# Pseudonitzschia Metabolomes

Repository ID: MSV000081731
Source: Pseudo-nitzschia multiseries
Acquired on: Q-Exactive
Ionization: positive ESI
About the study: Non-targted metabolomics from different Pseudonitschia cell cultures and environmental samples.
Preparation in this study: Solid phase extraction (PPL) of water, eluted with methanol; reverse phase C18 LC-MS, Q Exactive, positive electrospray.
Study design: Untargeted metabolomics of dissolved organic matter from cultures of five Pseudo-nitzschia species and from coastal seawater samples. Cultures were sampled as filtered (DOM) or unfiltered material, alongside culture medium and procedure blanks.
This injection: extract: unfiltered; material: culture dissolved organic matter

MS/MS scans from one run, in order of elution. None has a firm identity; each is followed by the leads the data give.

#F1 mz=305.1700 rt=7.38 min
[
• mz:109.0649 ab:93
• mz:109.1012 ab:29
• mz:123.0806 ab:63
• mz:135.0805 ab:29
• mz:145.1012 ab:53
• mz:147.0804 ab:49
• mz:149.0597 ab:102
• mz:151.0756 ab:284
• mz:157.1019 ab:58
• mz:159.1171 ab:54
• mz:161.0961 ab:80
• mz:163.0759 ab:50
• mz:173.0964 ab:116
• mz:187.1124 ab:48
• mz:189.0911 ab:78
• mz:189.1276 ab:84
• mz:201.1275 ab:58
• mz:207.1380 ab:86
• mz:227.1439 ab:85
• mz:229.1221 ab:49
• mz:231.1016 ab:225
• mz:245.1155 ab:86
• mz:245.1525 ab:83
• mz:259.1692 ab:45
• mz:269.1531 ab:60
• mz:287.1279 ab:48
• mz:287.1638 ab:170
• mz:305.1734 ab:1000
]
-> Likely calcium adduct ion: CaC13H31NO2S+. Estimated probability 0.52.

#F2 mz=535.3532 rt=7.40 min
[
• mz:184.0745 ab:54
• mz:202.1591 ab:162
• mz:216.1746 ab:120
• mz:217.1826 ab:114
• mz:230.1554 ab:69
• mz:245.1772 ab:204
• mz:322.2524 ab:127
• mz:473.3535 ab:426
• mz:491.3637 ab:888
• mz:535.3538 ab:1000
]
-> Tentative composition C33H47N2O4+. Estimated probability 0.53.
Fragment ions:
- m/z 535.3538 C33H47N2O4+ precursor
- m/z 491.3637 C32H47N2O2+
- m/z 473.3535 C32H45N2O+
- m/z 322.2524 C23H32N+
- m/z 245.1772 C16H23NO+•
- m/z 230.1554 C15H20NO+
- m/z 217.1826 C15H23N+•
- m/z 216.1746 C15H22N+
- m/z 202.1591 C14H20N+

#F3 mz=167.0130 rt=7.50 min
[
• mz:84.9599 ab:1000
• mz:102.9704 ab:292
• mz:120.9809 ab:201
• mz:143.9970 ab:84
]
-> Reads as inorganic or metal-containing ion. Estimated probability 0.80.

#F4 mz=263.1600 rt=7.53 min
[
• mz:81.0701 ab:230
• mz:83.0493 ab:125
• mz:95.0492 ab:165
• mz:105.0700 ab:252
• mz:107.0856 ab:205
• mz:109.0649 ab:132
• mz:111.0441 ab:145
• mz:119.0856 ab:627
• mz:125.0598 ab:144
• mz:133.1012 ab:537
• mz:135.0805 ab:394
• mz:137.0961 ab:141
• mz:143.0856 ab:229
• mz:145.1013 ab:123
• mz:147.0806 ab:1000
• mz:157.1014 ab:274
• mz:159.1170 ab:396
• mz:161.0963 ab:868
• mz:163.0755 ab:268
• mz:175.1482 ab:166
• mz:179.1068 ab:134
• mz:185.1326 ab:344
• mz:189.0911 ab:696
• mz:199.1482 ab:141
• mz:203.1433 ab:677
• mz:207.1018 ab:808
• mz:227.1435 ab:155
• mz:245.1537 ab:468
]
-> By mass alone: 125.0598 C7H9O2+, 111.0441 C6H7O2+, 109.0649 C7H9O+, 107.0856 C8H11+, 95.0492 C6H7O+, 83.0493 C5H7O+, 81.0701 C6H9+.

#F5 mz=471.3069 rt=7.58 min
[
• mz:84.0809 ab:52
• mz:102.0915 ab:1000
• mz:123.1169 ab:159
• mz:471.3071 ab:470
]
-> Tentative composition C24H43N2O7+. Estimated probability 0.80.
Fragment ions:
- m/z 471.3071 C24H43N2O7+ precursor
- m/z 123.1169 C9H15+
- m/z 102.0915 C5H12NO+
- m/z 84.0809 C5H10N+

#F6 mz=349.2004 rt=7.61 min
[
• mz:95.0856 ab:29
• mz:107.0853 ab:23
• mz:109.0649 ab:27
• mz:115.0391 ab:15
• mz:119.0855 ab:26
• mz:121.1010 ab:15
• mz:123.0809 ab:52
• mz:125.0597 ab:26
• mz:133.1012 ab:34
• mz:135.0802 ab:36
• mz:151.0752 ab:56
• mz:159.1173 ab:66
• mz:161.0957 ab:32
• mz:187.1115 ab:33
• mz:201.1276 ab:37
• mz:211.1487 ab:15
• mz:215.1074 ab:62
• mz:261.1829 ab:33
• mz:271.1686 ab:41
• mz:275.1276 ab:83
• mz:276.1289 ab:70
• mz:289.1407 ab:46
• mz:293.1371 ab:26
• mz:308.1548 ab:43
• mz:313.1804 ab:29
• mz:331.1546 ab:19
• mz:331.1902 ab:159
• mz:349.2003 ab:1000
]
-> C20H29O5+; most likely C20H28O5 as [M+H]+. No structure assigned. Estimated probability 0.77.
Chance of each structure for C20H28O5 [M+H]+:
- CC(=CC1CC(C)=CC(=O)O1)CCCC(C)(O)C1=CC(=O)C(C)(C)O1 7%
- CC(=CC1CC(C)=CC(=O)O1)CCCC1(C)OC(C)(C)C(=O)C=C1O 3%
- something else 90%
Fragment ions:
- m/z 349.2003 C20H29O5+ precursor
- m/z 331.1902 C20H27O4+
- m/z 313.1804 C20H25O3+
- m/z 275.1276 C16H19O4+
- m/z 271.1686 C18H23O2+
- m/z 215.1074 C14H15O2+
- m/z 211.1487 C16H19+
- m/z 201.1276 C14H17O+
- m/z 187.1115 C13H15O+
- m/z 161.0957 C11H13O+
- m/z 159.1173 C12H15+
- m/z 151.0752 C9H11O2+
- m/z 135.0802 C9H11O+
- m/z 133.1012 C10H13+
- m/z 125.0597 C7H9O2+
- m/z 123.0809 C8H11O+
- m/z 121.1010 C9H13+
- m/z 119.0855 C9H11+
- m/z 115.0391 C5H7O3+
- m/z 109.0649 C7H9O+
- m/z 107.0853 C8H11+
- m/z 95.0856 C7H11+

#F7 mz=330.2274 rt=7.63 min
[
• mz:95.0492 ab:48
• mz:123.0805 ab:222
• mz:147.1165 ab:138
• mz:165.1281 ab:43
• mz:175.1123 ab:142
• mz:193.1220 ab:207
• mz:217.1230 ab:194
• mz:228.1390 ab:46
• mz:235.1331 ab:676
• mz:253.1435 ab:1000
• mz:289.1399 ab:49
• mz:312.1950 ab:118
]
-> C17H32NO5+; most likely C17H28O5 as [M+NH4]+. No structure assigned. Estimated probability 0.87.
Fragment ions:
- m/z 312.1950 C17H28O5+•
- m/z 253.1435 C14H21O4+
- m/z 235.1331 C14H19O3+
- m/z 228.1390 C15H18NO+
- m/z 217.1230 C14H17O2+
- m/z 175.1123 C12H15O+
- m/z 165.1281 C11H17O+
- m/z 147.1165 C11H15+
- m/z 123.0805 C8H11O+
- m/z 95.0492 C6H7O+

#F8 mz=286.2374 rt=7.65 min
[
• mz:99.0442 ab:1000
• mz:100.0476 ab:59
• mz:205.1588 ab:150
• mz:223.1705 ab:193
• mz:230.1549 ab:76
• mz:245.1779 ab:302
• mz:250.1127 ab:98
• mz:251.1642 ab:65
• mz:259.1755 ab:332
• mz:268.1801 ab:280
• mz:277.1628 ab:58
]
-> Tentative composition C16H32NO3+. A better scan would help confirm this. Estimated probability 0.78.
Fragment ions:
- m/z 223.1705 C14H23O2+
- m/z 205.1588 C14H21O+
- m/z 99.0442 C5H7O2+

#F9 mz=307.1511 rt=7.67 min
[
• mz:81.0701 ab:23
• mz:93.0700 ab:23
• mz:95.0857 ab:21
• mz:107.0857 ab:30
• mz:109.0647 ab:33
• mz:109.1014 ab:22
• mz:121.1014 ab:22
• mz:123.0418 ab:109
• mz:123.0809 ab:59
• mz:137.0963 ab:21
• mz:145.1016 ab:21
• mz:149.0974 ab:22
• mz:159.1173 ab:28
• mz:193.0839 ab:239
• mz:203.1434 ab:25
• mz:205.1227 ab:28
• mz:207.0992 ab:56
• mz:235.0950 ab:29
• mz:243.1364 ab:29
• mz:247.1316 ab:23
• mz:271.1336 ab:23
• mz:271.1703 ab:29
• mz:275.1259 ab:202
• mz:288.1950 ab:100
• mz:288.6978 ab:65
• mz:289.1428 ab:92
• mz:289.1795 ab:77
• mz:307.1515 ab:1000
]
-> C15H24NaO5+; most likely C15H24O5 as [M+Na]+. No structure assigned. A better scan would help confirm this. Estimated probability 0.81.
Chance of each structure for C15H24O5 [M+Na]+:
- Dihydroartemisinin, CC1CCC2C(C)C(O)OC3OC4(C)CCC1C32OO4 30%
- CC1CCC2C(C)C(O)OC3OCC4(C)CC1C32OO4 16%
- CC(C=O)C1CCC(C)C2CCC3(C)OOC12C(O)O3 13%
- CC1C(O)OC2OC3(C)CCC4(C)CCCC1C24OO3 4%
- CC1CCC2C(C)C(O)OC3OC4(C)OC32C1CC4O 3%
- something else 34%
Fragment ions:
- m/z 307.1515 C15H24NaO5+ precursor
- m/z 289.1428 C15H22NaO4+
- m/z 275.1259 C14H20NaO4+
- m/z 247.1316 C13H20NaO3+
- m/z 243.1364 C14H20NaO2+
- m/z 235.0950 C11H16NaO4+
- m/z 207.0992 C10H16NaO3+
- m/z 205.1227 C13H17O2+
- m/z 203.1434 C14H19O+
- m/z 193.0839 C9H14NaO3+
- m/z 159.1173 C12H15+
- m/z 145.1016 C11H13+
- m/z 137.0963 C9H13O+
- m/z 123.0809 C8H11O+
- m/z 123.0418 C5H8NaO2+
- m/z 121.1014 C9H13+
- m/z 109.1014 C8H13+
- m/z 109.0647 C7H9O+
- m/z 107.0857 C8H11+
- m/z 95.0857 C7H11+
- m/z 93.0700 C7H9+
- m/z 81.0701 C6H9+

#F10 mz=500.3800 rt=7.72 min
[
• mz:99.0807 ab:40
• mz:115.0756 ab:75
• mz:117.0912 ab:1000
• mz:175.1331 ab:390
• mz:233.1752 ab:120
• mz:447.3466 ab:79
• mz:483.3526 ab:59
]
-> Likely PPG (8), CC(O)COC(C)COC(C)COC(C)COC(C)COC(C)COC(C)COC(C)CO (C24H50O9, [M+NH4]+). Estimated probability 0.77.
Chance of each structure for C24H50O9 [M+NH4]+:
- PPG (8), CC(O)COC(C)COC(C)COC(C)COC(C)COC(C)COC(C)COC(C)CO 77%
- OCCCOCCCOCCCOCCCOCCCOCCCOCCCOCCCO 5%
- CC(O)COC(C)COC(C)COC(C)COCC(C)OCC(C)OCC(C)OCC(C)O 4%
- something else 14%
Fragment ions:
- m/z 483.3526 C24H51O9+
- m/z 233.1752 C12H25O4+
- m/z 175.1331 C9H19O3+
- m/z 117.0912 C6H13O2+
- m/z 115.0756 C6H11O2+
- m/z 99.0807 C6H11O+

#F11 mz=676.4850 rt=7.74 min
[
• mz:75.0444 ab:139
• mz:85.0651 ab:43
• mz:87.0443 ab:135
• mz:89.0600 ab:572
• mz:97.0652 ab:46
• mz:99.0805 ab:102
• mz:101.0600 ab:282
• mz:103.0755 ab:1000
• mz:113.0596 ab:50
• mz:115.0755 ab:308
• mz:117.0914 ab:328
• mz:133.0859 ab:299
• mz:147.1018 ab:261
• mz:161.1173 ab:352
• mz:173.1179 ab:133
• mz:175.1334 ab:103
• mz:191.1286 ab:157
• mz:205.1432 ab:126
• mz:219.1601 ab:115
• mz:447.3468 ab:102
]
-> C32H70NO13+; most likely C32H66O13 as [M+NH4]+. No structure assigned. Estimated probability 0.82.
Fragment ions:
- m/z 219.1601 C11H23O4+
- m/z 205.1432 C10H21O4+
- m/z 191.1286 C9H19O4+
- m/z 175.1334 C9H19O3+
- m/z 173.1179 C9H17O3+
- m/z 161.1173 C8H17O3+
- m/z 147.1018 C7H15O3+
- m/z 133.0859 C6H13O3+
- m/z 117.0914 C6H13O2+
- m/z 115.0755 C6H11O2+
- m/z 113.0596 C6H9O2+
- m/z 103.0755 C5H11O2+
- m/z 101.0600 C5H9O2+
- m/z 99.0805 C6H11O+
- m/z 97.0652 C6H9O+
- m/z 89.0600 C4H9O2+
- m/z 87.0443 C4H7O2+
- m/z 85.0651 C5H9O+
- m/z 75.0444 C3H7O2+

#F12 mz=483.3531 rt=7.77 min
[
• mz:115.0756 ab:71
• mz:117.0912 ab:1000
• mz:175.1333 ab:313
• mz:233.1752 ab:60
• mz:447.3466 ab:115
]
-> Tentatively PPG (8), CC(O)COC(C)COC(C)COC(C)COC(C)COC(C)COC(C)COC(C)CO (C24H50O9, [M+H]+). Likely class: Organooxygen compounds. Estimated probability 0.62.
Chance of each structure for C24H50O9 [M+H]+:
- PPG (8), CC(O)COC(C)COC(C)COC(C)COC(C)COC(C)COC(C)COC(C)CO 62%
- CC(O)COC(C)COC(C)COC(C)COCC(C)OCC(C)OCC(C)OCC(C)O 6%
- OCCCOCCCOCCCOCCCOCCCOCCCOCCCOCCCO 6%
- something else 26%
Fragment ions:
- m/z 233.1752 C12H25O4+
- m/z 175.1333 C9H19O3+
- m/z 117.0912 C6H13O2+
- m/z 115.0756 C6H11O2+

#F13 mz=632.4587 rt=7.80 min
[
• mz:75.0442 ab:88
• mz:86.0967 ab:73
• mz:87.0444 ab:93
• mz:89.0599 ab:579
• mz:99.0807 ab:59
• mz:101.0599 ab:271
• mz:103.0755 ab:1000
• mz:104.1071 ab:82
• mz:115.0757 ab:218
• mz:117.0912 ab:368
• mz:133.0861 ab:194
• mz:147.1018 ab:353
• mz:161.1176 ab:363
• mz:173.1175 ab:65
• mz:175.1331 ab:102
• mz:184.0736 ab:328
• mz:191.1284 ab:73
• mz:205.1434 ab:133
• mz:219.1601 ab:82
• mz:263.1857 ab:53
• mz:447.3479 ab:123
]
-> By mass alone: 173.1175 C9H17O3+, 161.1176 C8H17O3+, 147.1018 C7H15O3+, 133.0861 C6H13O3+, 117.0912 C6H13O2+, 115.0757 C6H11O2+, 104.1071 C5H14NO+, 103.0755 C5H11O2+, 101.0599 C5H9O2+, 99.0807 C6H11O+, 89.0599 C4H9O2+, 87.0444 C4H7O2+, 86.0967 C5H12N+, 75.0442 C3H7O2+. Possible markers: 133.0861 (polyethylene glycol unit), 89.0599 (polyethylene glycol unit).

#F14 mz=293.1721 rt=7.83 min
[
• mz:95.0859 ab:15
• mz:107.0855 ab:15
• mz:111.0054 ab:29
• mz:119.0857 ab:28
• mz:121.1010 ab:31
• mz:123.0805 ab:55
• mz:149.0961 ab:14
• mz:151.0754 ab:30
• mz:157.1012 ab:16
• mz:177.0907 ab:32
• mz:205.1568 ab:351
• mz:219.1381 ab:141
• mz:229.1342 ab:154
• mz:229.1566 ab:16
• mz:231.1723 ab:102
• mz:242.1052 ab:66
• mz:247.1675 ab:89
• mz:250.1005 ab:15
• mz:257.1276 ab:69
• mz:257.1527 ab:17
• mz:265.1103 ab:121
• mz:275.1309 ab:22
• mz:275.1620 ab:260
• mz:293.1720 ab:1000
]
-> C15H26NaO4+; most likely C15H26O4 as [M+Na]+. No structure assigned. A better scan would help confirm this. Estimated probability 0.73.
Fragment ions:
- m/z 293.1720 C15H26NaO4+ precursor
- m/z 275.1620 C15H24NaO3+
- m/z 247.1675 C14H24NaO2+
- m/z 231.1723 C14H24NaO+
- m/z 229.1566 C14H22NaO+
- m/z 219.1381 C14H19O2+
- m/z 205.1568 C12H22NaO+
- m/z 157.1012 C12H13+
- m/z 151.0754 C9H11O2+
- m/z 149.0961 C10H13O+
- m/z 123.0805 C8H11O+
- m/z 121.1010 C9H13+
- m/z 119.0857 C9H11+
- m/z 111.0054 C3H4NaO3+
- m/z 107.0855 C8H11+
- m/z 95.0859 C7H11+

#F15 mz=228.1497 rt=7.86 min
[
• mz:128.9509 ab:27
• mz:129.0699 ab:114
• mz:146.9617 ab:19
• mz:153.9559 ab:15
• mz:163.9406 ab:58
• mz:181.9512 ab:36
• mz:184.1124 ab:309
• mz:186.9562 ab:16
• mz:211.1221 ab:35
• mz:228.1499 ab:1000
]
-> Tentative composition C14H18N3+. Estimated probability 0.84.
Chance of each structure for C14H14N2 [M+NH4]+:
- CC(C#N)C1CCC(C#N)c2ccccc21 23%
- something else 77%
Fragment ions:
- m/z 228.1499 C14H18N3+ precursor
- m/z 184.1124 C13H14N+
- m/z 129.0699 C10H9+
